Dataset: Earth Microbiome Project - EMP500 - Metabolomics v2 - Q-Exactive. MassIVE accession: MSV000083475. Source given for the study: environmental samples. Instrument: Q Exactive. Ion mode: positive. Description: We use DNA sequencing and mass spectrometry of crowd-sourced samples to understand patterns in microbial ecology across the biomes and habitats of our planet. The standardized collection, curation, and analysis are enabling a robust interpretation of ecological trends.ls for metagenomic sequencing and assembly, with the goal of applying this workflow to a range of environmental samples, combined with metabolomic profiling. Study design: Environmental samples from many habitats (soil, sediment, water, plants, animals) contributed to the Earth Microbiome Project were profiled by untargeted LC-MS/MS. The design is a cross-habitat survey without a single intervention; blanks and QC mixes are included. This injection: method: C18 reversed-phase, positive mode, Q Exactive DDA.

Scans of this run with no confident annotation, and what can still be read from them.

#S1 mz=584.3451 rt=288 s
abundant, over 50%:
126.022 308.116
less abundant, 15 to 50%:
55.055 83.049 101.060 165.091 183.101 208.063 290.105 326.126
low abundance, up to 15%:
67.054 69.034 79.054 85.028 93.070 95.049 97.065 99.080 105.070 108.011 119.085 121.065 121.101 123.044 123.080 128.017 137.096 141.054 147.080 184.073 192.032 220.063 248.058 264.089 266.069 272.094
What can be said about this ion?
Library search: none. Tentative formulas, best first: C27H54NO10S+ 0.11. By mass alone: 137.096 C9H13O+, 121.065 C8H9O+, 119.085 C9H11+, 101.060 C5H9O2+, 99.080 C6H11O+, 93.070 C7H9+, 85.028 C4H5O2+, 83.049 C5H7O+, 55.055 C4H7+.

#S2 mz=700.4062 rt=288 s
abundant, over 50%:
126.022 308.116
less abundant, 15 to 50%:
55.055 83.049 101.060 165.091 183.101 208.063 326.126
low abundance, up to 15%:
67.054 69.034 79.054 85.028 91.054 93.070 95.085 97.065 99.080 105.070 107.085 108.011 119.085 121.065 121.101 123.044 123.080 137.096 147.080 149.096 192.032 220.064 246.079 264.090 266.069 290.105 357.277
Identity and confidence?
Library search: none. No confident formula. By mass alone: 137.096 C9H13O+, 121.065 C8H9O+, 119.085 C9H11+, 101.060 C5H9O2+, 99.080 C6H11O+, 93.070 C7H9+, 83.049 C5H7O+, 55.055 C4H7+.

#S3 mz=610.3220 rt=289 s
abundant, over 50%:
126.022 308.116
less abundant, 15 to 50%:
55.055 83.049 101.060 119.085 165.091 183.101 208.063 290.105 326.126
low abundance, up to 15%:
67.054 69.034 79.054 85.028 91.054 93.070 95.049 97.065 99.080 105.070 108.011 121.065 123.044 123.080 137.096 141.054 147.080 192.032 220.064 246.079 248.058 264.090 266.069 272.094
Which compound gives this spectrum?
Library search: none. No confident formula. By mass alone: 137.096 C9H13O+, 121.065 C8H9O+, 119.085 C9H11+, 101.060 C5H9O2+, 99.080 C6H11O+, 93.070 C7H9+, 83.049 C5H7O+, 55.055 C4H7+.

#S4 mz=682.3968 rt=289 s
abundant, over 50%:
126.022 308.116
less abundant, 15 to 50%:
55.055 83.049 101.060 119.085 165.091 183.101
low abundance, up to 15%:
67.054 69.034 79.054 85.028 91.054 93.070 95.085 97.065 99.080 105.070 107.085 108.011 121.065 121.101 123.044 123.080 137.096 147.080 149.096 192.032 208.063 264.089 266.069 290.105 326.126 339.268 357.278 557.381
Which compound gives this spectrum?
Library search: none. No confident formula. By mass alone: 137.096 C9H13O+, 121.065 C8H9O+, 119.085 C9H11+, 101.060 C5H9O2+, 99.080 C6H11O+, 93.070 C7H9+, 85.028 C4H5O2+, 83.049 C5H7O+, 79.054 C6H7+, 55.055 C4H7+.

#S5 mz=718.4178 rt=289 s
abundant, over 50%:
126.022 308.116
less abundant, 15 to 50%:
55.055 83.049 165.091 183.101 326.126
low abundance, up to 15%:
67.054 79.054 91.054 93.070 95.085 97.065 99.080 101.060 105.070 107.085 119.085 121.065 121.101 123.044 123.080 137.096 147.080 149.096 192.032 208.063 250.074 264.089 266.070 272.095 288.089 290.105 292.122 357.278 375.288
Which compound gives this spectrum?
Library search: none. No confident formula. By mass alone: 149.096 C10H13O+, 137.096 C9H13O+, 121.065 C8H9O+, 119.085 C9H11+, 107.085 C8H11+, 105.070 C8H9+, 101.060 C5H9O2+, 99.080 C6H11O+, 95.085 C7H11+, 93.070 C7H9+, 83.049 C5H7O+, 55.055 C4H7+.

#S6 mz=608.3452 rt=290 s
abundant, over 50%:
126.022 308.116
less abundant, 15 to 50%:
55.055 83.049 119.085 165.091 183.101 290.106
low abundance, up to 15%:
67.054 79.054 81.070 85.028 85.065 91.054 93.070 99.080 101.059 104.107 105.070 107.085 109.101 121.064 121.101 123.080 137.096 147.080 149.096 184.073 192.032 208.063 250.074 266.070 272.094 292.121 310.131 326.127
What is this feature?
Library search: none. Tentative formulas, best first: C29H54NO10S+ 0.76. Under C29H54NO10S+: assigned ions: 326.127 C12H24NO7S+, 310.131 C12H24NO6S+, 308.116 C12H22NO6S+, 292.121 C12H22NO5S+, 290.106 C12H20NO5S+, 266.070 C9H16NO6S+, 250.074 C9H16NO5S+, 208.063 C7H14NO4S+, 192.032 C6H10NO4S+, 183.101 C10H15O3+, 165.091 C10H13O2+, 149.096 C10H13O+, 147.080 C10H11O+, 137.096 C9H13O+, 126.022 C2H8NO3S+, 121.064 C8H9O+, 119.085 C9H11+, 107.085 C8H11+, 105.070 C8H9+, 104.107 C5H14NO+, 101.059 C5H9O2+, 99.080 C6H11O+, 93.070 C7H9+, 91.054 C7H7+, 85.065 C5H9O+, 85.028 C4H5O2+, 83.049 C5H7O+, 81.070 C6H9+, 79.054 C6H7+, 67.054 C5H7+, 55.055 C4H7+.

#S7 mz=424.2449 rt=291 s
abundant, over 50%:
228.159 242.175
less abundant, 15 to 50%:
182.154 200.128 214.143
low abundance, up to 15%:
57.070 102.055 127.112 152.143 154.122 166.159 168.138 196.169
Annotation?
Tentative composition C24H35NNaO4+. Another ion of the same compound would help confirm this. Confidence 0.85.
Peak formulas, by exact mass: 242.175 = C13H24NO3+; 228.159 = C12H22NO3+; 214.143 = C11H20NO3+; 200.128 = C10H18NO3+; 196.169 = C12H22NO+; 182.154 = C11H20NO+; 168.138 = C10H18NO+; 154.122 = C9H16NO+

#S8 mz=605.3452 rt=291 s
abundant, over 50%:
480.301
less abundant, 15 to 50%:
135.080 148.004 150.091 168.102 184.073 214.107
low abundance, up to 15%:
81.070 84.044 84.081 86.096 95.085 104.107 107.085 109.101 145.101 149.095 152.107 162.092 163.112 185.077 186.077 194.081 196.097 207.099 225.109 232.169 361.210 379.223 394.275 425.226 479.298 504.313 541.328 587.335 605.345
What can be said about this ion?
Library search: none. No confident formula. Mass differences fit H2O to 587.335. By mass alone: 163.112 C11H15O+, 150.091 C9H12NO+, 145.101 C11H13+, 135.080 C9H11O+, 104.107 C5H14NO+, 95.085 C7H11+, 86.096 C5H12N+, 84.081 C5H10N+.

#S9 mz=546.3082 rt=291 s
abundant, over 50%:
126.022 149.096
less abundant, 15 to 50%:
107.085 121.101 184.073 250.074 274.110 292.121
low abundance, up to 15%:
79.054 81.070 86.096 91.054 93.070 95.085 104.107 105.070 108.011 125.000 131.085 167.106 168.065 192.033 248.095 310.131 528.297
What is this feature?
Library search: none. Tentative formulas, best first: C27H48NO8S+ 0.88. The first would be C27H47NO8S as [M+H]+. Under C27H48NO8S+: fragment formulas: 528.297 C27H46NO7S+, 292.121 C12H22NO5S+, 274.110 C12H20NO4S+, 250.074 C9H16NO5S+, 248.095 C10H18NO4S+, 149.096 C10H13O+, 131.085 C10H11+, 126.022 C2H8NO3S+, 107.085 C8H11+, 105.070 C8H9+, 104.107 C5H14NO+, 93.070 C7H9+, 86.096 C5H12N+, 79.054 C6H7+.

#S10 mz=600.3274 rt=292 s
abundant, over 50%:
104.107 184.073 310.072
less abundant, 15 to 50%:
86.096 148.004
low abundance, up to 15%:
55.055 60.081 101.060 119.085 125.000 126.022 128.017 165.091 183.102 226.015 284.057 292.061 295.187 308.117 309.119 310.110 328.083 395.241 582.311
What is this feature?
Tentative composition C30H51NO9P+. Likely class: Glycerophospholipids. A better scan would help confirm this. Confidence 0.88.
Peak formulas, by exact mass: 395.241 = C22H35O6+; 310.072 = C17H12NO5+; 292.061 = C17H10NO4+; 184.073 = C5H15NO4P+; 125.000 = C2H6O4P+; 104.107 = C5H14NO+; 86.096 = C5H12N+; 60.081 = C3H10N+

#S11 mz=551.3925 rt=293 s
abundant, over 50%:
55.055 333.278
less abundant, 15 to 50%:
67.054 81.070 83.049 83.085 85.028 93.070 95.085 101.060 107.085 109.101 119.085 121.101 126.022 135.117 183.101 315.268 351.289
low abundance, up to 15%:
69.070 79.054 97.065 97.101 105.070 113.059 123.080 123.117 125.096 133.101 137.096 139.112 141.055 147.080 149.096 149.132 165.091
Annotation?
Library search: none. Tentative formulas, best first: C32H55O7+ 0.57. Under C32H55O7+: fragments: 351.289 C22H39O3+, 333.278 C22H37O2+, 315.268 C22H35O+, 183.101 C10H15O3+, 165.091 C10H13O2+, 149.132 C11H17+, 149.096 C10H13O+, 147.080 C10H11O+, 141.055 C7H9O3+, 139.112 C9H15O+, 137.096 C9H13O+, 125.096 C8H13O+, 123.080 C8H11O+, 119.085 C9H11+, 113.059 C6H9O2+, 109.101 C8H13+, 107.085 C8H11+, 105.070 C8H9+, 101.060 C5H9O2+, 97.101 C7H13+, 97.065 C6H9O+, 95.085 C7H11+, 93.070 C7H9+, 85.028 C4H5O2+, 83.085 C6H11+, 83.049 C5H7O+, 81.070 C6H9+, 79.054 C6H7+, 69.070 C5H9+, 67.054 C5H7+, 55.055 C4H7+.

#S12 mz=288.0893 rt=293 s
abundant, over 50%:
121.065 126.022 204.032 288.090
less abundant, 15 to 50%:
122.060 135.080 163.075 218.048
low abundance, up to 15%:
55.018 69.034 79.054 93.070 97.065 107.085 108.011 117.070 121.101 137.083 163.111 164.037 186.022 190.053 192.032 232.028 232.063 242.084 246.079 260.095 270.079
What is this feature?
Tentative composition C12H18NO5S+. Confidence 0.89.
Peak formulas, by exact mass: 288.090 = C12H18NO5S+ precursor; 270.079 = C12H16NO4S+ (H2O lost); 260.095 = C11H18NO4S+ (CO lost); 242.084 = C11H16NO3S+ (CH2O2 lost); 218.048 = C8H12NO4S+ (C4H6O lost); 204.032 = C7H10NO4S+ (C5H8O lost); 192.032 = C6H10NO4S+ (C6H8O lost); 186.022 = C7H8NO3S+; 164.037 = C5H10NO3S+; 163.075 = C10H11O2+; 135.080 = C9H11O+; 126.022 = C2H8NO3S+; 122.060 = C7H8NO+; 121.065 = C8H9O+; 107.085 = C8H11+; 93.070 = C7H9+; 69.034 = C4H5O+

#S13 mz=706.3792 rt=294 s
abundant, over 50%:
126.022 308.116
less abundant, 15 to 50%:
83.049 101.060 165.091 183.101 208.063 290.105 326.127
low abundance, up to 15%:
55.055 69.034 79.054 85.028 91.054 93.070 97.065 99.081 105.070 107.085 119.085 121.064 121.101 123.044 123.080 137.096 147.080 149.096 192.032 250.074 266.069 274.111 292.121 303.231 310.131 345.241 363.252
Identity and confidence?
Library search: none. No confident formula. By mass alone: 149.096 C10H13O+, 137.096 C9H13O+, 121.064 C8H9O+, 119.085 C9H11+, 107.085 C8H11+, 101.060 C5H9O2+, 93.070 C7H9+, 83.049 C5H7O+, 55.055 C4H7+.

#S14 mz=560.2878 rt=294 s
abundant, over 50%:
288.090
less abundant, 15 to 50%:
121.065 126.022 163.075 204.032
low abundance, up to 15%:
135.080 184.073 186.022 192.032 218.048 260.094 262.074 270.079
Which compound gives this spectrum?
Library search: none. Tentative formulas, best first: C27H46NO9S+ 0.79. Under C27H46NO9S+: main product ions: 288.090 C12H18NO5S+, 270.079 C12H16NO4S+, 262.074 C10H16NO5S+, 218.048 C8H12NO4S+, 204.032 C7H10NO4S+, 163.075 C10H11O2+, 135.080 C9H11O+, 126.022 C2H8NO3S+, 121.065 C8H9O+.

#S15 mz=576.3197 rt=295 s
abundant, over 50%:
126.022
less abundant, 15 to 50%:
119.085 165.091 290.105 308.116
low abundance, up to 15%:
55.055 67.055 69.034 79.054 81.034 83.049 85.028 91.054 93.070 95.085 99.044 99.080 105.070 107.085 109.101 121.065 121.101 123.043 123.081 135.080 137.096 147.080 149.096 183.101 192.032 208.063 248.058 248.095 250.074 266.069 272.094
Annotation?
Tentative composition C28H50NO9S+. Confidence 0.81.
Peak formulas, by exact mass: 308.116 = C12H22NO6S+; 290.105 = C12H20NO5S+; 272.094 = C12H18NO4S+; 250.074 = C9H16NO5S+; 208.063 = C7H14NO4S+; 192.032 = C6H10NO4S+; 183.101 = C10H15O3+; 165.091 = C10H13O2+; 149.096 = C10H13O+; 147.080 = C10H11O+; 137.096 = C9H13O+; 135.080 = C9H11O+; 126.022 = C2H8NO3S+; 123.081 = C8H11O+; 123.043 = C7H7O2+; 121.065 = C8H9O+; 119.085 = C9H11+; 109.101 = C8H13+; 107.085 = C8H11+; 105.070 = C8H9+; 99.080 = C6H11O+; 99.044 = C5H7O2+; 95.085 = C7H11+; 93.070 = C7H9+; 91.054 = C7H7+; 85.028 = C4H5O2+; 83.049 = C5H7O+; 79.054 = C6H7+; 69.034 = C4H5O+; 55.055 = C4H7+

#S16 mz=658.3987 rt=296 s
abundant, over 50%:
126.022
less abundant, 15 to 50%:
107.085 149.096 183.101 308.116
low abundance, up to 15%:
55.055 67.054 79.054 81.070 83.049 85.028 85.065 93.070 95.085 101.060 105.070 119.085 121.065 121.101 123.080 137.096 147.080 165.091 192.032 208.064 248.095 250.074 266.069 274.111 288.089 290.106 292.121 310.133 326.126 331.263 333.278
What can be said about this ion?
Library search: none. No confident formula. By mass alone: 149.096 C10H13O+, 137.096 C9H13O+, 121.065 C8H9O+, 119.085 C9H11+, 107.085 C8H11+, 105.070 C8H9+, 93.070 C7H9+, 83.049 C5H7O+, 81.070 C6H9+, 79.054 C6H7+, 55.055 C4H7+.
